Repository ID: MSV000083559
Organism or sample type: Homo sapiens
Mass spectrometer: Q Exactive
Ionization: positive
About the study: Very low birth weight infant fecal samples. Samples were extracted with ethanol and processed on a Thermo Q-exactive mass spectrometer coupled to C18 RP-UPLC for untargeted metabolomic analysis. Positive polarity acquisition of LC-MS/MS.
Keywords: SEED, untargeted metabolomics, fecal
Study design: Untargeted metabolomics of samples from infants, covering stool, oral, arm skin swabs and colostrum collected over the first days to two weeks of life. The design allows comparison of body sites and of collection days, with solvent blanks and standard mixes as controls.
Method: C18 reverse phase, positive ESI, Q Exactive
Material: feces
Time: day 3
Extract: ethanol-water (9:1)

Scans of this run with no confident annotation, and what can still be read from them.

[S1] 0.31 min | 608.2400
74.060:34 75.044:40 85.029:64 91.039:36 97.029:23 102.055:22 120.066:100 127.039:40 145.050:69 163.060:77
By mass alone: 120.066 C4H10NO3+, 102.055 C4H8NO2+, 91.039 C3H7O3+, 85.029 C4H5O2+, 75.044 C3H7O2+, 74.060 C3H8NO+. Formula: undetermined. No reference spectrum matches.

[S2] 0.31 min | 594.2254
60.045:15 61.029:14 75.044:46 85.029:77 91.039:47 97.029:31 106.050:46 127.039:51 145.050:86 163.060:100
By mass alone: 106.050 C3H8NO3+, 91.039 C3H7O3+, 85.029 C4H5O2+, 75.044 C3H7O2+, 61.029 C2H5O2+, 60.045 C2H6NO+. Formula: undetermined. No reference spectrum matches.

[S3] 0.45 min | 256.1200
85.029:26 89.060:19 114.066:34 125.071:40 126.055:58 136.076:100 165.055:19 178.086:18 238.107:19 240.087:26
By mass alone: 89.060 C4H9O2+, 85.029 C4H5O2+. Often a marker: 89.060 (polyethylene glycol unit); isomers are possible. Formula: undetermined. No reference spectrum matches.

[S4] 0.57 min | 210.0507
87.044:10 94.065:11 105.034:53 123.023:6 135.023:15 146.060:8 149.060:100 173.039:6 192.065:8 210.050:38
By mass alone: 87.044 C4H7O2+. Formula: undetermined. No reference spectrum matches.

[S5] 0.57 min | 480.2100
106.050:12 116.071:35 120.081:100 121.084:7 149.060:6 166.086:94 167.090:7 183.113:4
By mass alone: 120.081 C8H10N+, 116.071 C5H10NO2+, 106.050 C3H8NO3+. Often a marker: 120.081 (phenylalanine immonium); isomers are possible. Formula: undetermined. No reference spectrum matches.

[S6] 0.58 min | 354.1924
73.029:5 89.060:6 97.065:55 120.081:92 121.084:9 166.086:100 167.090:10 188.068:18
By mass alone: 120.081 C8H10N+, 89.060 C4H9O2+. Often a marker: 120.081 (phenylalanine immonium); isomers are possible. Formula: undetermined. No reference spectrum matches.

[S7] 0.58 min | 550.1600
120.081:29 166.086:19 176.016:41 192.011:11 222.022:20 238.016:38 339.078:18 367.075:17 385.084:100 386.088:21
By mass alone: 120.081 C8H10N+. Often a marker: 120.081 (phenylalanine immonium); isomers are possible. Formula candidates: C22H32NO13S+ (score 0.21, explains 92%). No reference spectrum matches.

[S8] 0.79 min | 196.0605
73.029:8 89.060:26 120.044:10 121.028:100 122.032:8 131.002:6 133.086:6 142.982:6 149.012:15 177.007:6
Losses from the precursor: C2H5NO2 to 121.028. Formula candidates: C9H10NO4+ (score 0.72, explains 51%). Top candidate: [M+H]+ of C9H9NO4. Assuming C9H10NO4+: fragment formulas: 121.028 C7H5O2+, 120.044 C7H6NO+, 73.029 C3H5O2+. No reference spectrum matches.

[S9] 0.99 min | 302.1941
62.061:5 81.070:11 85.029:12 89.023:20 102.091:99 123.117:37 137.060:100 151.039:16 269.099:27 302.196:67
Best ion formula, uncertain: C15H28NO5+. This scan alone may not settle the call.
Peak assignments: m/z 302.196 C15H28NO5+ precursor; m/z 151.039 C8H7O3+; m/z 137.060 C8H9O2+; m/z 123.117 C9H15+; m/z 102.091 C5H12NO+; m/z 89.023 C3H5O3+; m/z 85.029 C4H5O2+; m/z 81.070 C6H9+; m/z 62.061 C2H8NO+
Chance of each structure for C15H27NO5 [M+H]+: CC1(C)CC(OC(=O)CCC(=O)O)CC(C)(C)N1CCO, p=23%; none of these, p=77%

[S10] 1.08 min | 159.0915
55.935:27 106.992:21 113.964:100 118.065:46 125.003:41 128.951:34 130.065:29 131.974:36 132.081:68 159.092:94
Composition C10H11N2+; not identified further. Much of the strong signal is not assigned to this ion.

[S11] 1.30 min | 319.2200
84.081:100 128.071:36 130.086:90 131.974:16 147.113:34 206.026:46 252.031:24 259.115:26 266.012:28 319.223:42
By mass alone: 84.081 C5H10N+. Often a marker: 84.081 (lysine or pipecolate immonium); isomers are possible. Formula: undetermined. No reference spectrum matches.

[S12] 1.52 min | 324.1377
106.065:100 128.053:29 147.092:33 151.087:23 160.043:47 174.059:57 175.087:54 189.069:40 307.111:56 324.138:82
[M+H]+ of C15H21N3O3S, probably CC1(C)SC(CNC(=O)C(N)c2ccccc2)NC1C(=O)O. Class: Carboxylic acids and derivatives.
Peak assignments: m/z 324.138 C15H22N3O3S+ precursor; m/z 307.111 C15H19N2O3S+ (NH3 lost); m/z 189.069 C7H13N2O2S+ (*NCC1NC(C(=O)O)C(C)(C)S1); m/z 175.087 C10H11N2O+; m/z 174.059 C7H12NO2S+ (*CC1NC(C(=O)O)C(C)(C)S1); m/z 160.043 C6H10NO2S+ (*C1NC(C(=O)O)C(C)(C)S1); m/z 151.087 C8H11N2O+ (*NC(=O)C(N)c1ccccc1); m/z 147.092 C9H11N2+; m/z 128.053 C6H10NS+; m/z 106.065 C7H8N+ (*C(N)c1ccccc1)
Chance of each structure for C15H21N3O3S [M+H]+: CC1(C)SC(CNC(=O)C(N)c2ccccc2)NC1C(=O)O, p=70%; none of these, p=30%

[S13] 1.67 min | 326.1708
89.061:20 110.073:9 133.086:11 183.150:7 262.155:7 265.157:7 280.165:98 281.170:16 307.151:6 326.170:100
Likely formula C15H23N3O5 ([M+H]+, ion C15H24N3O5+). Class: Carboxylic acids and derivatives.
Peak assignments: m/z 326.170 C15H24N3O5+ precursor; m/z 280.165 C14H22N3O3+ (CH2O2 lost); m/z 262.155 C14H20N3O2+ (CH2O2 + H2O lost); m/z 183.150 C10H19N2O+; m/z 133.086 C6H13O3+
Chance of each structure for C15H23N3O5 [M+H]+: O=C(O)CCCCCCCC(=O)NC(Cc1cnc[nH]1)C(=O)O (in silico), p=20%; none of these, p=80%

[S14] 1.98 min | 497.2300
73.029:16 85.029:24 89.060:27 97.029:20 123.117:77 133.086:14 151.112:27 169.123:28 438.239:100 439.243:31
By mass alone: 123.117 C9H15+, 89.060 C4H9O2+, 85.029 C4H5O2+, 73.029 C3H5O2+. Often a marker: 89.060 (polyethylene glycol unit); isomers are possible. Formula: undetermined. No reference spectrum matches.

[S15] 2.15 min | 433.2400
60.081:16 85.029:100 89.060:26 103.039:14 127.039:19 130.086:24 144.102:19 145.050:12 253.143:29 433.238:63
Likely formula C20H36N2O6S ([M+H]+, ion C20H37N2O6S+).
Peak assignments: m/z 433.238 C20H37N2O6S+ precursor; m/z 253.143 C14H21O4+; m/z 145.050 C6H9O4+; m/z 144.102 C7H14NO2+; m/z 130.086 C6H12NO2+; m/z 127.039 C6H7O3+; m/z 103.039 C4H7O3+; m/z 89.060 C4H9O2+; m/z 85.029 C4H5O2+; m/z 60.081 C3H10N+
Chance of each structure for C20H36N2O6S [M+H]+: CCCCCC=CC(CC(=O)OC(CC(=O)[O-])C[N+](C)(C)C)SCC(N)C(=O)O (in silico), p=14%; CCCCCC=CC(CC(=O)OC(CCC(=O)[O-])[N+](C)(C)C)SCC(N)C(=O)O (in silico), p=3%; none of these, p=83%

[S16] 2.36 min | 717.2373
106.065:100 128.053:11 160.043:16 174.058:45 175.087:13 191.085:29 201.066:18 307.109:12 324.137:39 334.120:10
[M+H]+ of C32H40N6O9S2; a weak lead is CC1(C)SC(CN(C(=O)O)C(=O)C(NC(=O)C(NC(=O)C(N)c2ccccc2)C2NC(C(=O)O)C(C)(C)S2)c2ccccc2)NC1C(=O)O or something close to it. Class: Carboxylic acids and derivatives.
Peak assignments: m/z 175.087 C10H11N2O+; m/z 174.058 C7H12NO2S+; m/z 160.043 C6H10NO2S+; m/z 128.053 C6H10NS+; m/z 106.065 C7H8N+
Chance of each structure for C32H40N6O9S2 [M+H]+: CC1(C)SC(CN(C(=O)O)C(=O)C(NC(=O)C(NC(=O)C(N)c2ccccc2)C2NC(C(=O)O)C(C)(C)S2)c2ccccc2)NC1C(=O)O, p=40%; CC1(C)SC(C(NC(=O)C(NC(=O)C(NC(=O)C(N)c2ccccc2)C2NC(C(=O)O)C(C)(C)S2)c2ccccc2)C(=O)O)NC1C(=O)O, p=16%; none of these, p=44%

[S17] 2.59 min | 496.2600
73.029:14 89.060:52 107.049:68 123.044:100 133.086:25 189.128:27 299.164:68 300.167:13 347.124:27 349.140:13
By mass alone: 89.060 C4H9O2+, 73.029 C3H5O2+. Often a marker: 89.060 (polyethylene glycol unit); isomers are possible. Formula: undetermined. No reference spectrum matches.

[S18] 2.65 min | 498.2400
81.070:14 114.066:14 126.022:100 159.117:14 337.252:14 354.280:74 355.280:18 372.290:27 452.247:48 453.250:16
By mass alone: 159.117 C12H15+, 81.070 C6H9+. Formula: undetermined. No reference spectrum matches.

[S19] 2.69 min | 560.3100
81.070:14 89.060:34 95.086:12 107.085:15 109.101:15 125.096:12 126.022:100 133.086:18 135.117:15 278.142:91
By mass alone: 135.117 C10H15+, 109.101 C8H13+, 107.085 C8H11+, 95.086 C7H11+, 89.060 C4H9O2+, 81.070 C6H9+. Often a marker: 89.060 (polyethylene glycol unit); isomers are possible. Formula: undetermined. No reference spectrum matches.

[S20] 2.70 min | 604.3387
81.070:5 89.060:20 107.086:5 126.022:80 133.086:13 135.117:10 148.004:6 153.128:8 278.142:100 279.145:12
By mass alone: 135.117 C10H15+, 107.086 C8H11+, 89.060 C4H9O2+. Often a marker: 89.060 (polyethylene glycol unit); isomers are possible. Formula: undetermined. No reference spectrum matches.

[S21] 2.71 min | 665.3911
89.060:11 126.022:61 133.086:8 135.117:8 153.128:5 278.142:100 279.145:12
By mass alone: 135.117 C10H15+, 89.060 C4H9O2+. Formula: undetermined. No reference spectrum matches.

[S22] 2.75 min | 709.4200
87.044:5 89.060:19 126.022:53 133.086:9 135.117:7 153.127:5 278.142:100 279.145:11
By mass alone: 135.117 C10H15+, 89.060 C4H9O2+. Often a marker: 89.060 (polyethylene glycol unit); isomers are possible. Formula: undetermined. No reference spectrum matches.

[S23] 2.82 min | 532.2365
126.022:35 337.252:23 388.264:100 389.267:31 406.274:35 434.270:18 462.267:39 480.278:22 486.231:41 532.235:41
Losses from the precursor: CH2O2 to 486.231. Formula: undetermined. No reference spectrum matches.

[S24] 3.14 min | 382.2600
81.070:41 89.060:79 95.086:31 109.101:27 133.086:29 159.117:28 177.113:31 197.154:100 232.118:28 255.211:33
Tentatively the lipid CAR 14:3;O (C21H35NO5, [M+H]+). This scan alone may not settle the call.
Peak assignments: m/z 255.211 C19H27+; m/z 232.118 C10H18NO5+; m/z 197.154 C12H21O2+; m/z 159.117 C12H15+; m/z 109.101 C8H13+; m/z 95.086 C7H11+; m/z 81.070 C6H9+

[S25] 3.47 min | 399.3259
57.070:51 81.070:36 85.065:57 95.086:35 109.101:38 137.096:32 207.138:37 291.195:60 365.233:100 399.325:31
Best ion formula, uncertain: C27H43O2+.
Peak assignments: m/z 399.325 C27H43O2+ precursor; m/z 207.138 C13H19O2+; m/z 137.096 C9H13O+; m/z 109.101 C8H13+; m/z 95.086 C7H11+; m/z 85.065 C5H9O+; m/z 81.070 C6H9+; m/z 57.070 C4H9+
Chance of each structure for C27H44O3 [M+H-H2O]+: Calcitriol, C=C1C(=CC=C2CCCC3(C)C2CCC3C(C)CCCC(C)(C)O)CC(O)CC1O, p=25%; Secalciferol, C=C1CCC(O)CC1=CC=C1CCCC2(C)C1CCC2C(C)CCC(O)C(C)(C)O, p=5%; none of these, p=70%

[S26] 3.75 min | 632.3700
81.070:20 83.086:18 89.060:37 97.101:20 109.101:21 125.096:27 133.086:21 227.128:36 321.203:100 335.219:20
Best ion formula, uncertain: C31H54NO12+.
Peak assignments: m/z 227.128 C12H19O4+; m/z 133.086 C6H13O3+; m/z 125.096 C8H13O+; m/z 109.101 C8H13+; m/z 97.101 C7H13+; m/z 89.060 C4H9O2+; m/z 83.086 C6H11+; m/z 81.070 C6H9+

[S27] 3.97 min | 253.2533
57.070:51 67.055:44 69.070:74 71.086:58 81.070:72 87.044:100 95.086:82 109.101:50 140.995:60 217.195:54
Composition C17H33O+; not identified further.
Peak assignments: m/z 109.101 C8H13+; m/z 95.086 C7H11+; m/z 81.070 C6H9+; m/z 71.086 C5H11+; m/z 69.070 C5H9+; m/z 67.055 C5H7+; m/z 57.070 C4H9+

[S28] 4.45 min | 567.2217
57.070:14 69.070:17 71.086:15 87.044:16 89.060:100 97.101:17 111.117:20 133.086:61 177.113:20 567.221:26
Likely formula C29H36O10 ([M+Na]+, ion C29H36NaO10+).
Peak assignments: m/z 567.221 C29H36NaO10+ precursor; m/z 177.113 C8H17O4+; m/z 133.086 C6H13O3+; m/z 111.117 C8H15+; m/z 97.101 C7H13+; m/z 89.060 C4H9O2+; m/z 87.044 C4H7O2+; m/z 71.086 C5H11+; m/z 69.070 C5H9+; m/z 57.070 C4H9+
Chance of each structure for C29H36O10 [M+Na]+: 10-Deacetylbaccatin III, CC(=O)OC12COC1CC(O)C1(C)C(=O)C(O)C3=C(C)C(O)CC(O)(C(OC(=O)c4ccccc4)C21)C3(C)C, p=15%; none of these, p=85%

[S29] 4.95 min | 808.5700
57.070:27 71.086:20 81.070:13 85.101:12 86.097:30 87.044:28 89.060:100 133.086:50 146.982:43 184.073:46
By mass alone: 89.060 C4H9O2+, 87.044 C4H7O2+, 86.097 C5H12N+, 85.101 C6H13+, 81.070 C6H9+, 71.086 C5H11+, 57.070 C4H9+. Often a marker: 89.060 (polyethylene glycol unit); isomers are possible. Formula: undetermined. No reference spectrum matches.

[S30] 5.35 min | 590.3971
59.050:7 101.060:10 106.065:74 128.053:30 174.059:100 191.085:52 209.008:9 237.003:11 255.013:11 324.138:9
Likely formula C33H55N3O4S ([M+H]+, ion C33H56N3O4S+). Class: Carboxylic acids and derivatives.
Peak assignments: m/z 174.059 C7H12NO2S+; m/z 128.053 C6H10NS+; m/z 106.065 C7H8N+; m/z 101.060 C5H9O2+; m/z 59.050 C3H7O+
Chance of each structure for C33H55N3O4S [M+H]+: CCCCCCCCCCCCCCCCCC(=O)NC(C(=O)NCC1NC(C(=O)O)C(C)(C)S1)c1ccccc1 (in silico), p=22%; none of these, p=78%

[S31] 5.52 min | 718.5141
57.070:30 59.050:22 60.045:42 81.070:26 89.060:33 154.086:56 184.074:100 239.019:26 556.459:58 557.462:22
Losses from the precursor: C6H10O5 to 556.459. By mass alone: 89.060 C4H9O2+, 81.070 C6H9+, 60.045 C2H6NO+, 59.050 C3H7O+, 57.070 C4H9+. Often a marker: 89.060 (polyethylene glycol unit); isomers are possible. Formula: undetermined. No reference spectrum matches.

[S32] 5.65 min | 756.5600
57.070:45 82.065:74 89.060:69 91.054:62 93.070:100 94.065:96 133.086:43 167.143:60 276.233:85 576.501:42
By mass alone: 94.065 C6H8N+, 93.070 C7H9+, 91.054 C7H7+, 89.060 C4H9O2+, 82.065 C5H8N+, 57.070 C4H9+. Often a marker: 91.054 (benzyl or tropylium), 89.060 (polyethylene glycol unit); isomers are possible. Formula candidates: C42H78NO10+ (score 0.32, explains 100%). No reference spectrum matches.

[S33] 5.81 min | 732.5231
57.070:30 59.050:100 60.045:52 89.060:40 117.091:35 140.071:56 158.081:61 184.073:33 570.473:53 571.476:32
Losses from the precursor: C6H10O5 to 570.473. By mass alone: 89.060 C4H9O2+, 60.045 C2H6NO+, 59.050 C3H7O+, 57.070 C4H9+. Often a marker: 89.060 (polyethylene glycol unit); isomers are possible. Formula candidates: C39H74NO11+ (score 0.09, explains 97%). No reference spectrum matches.

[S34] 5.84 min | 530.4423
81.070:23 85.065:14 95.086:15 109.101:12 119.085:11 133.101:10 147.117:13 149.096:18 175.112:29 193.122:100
Likely formula C30H56O6 ([M+NH4]+, ion C30H60NO6+).
Peak assignments: m/z 193.122 C12H17O2+; m/z 175.112 C12H15O+; m/z 149.096 C10H13O+; m/z 147.117 C11H15+; m/z 133.101 C10H13+; m/z 119.085 C9H11+; m/z 109.101 C8H13+; m/z 95.086 C7H11+; m/z 85.065 C5H9O+; m/z 81.070 C6H9+
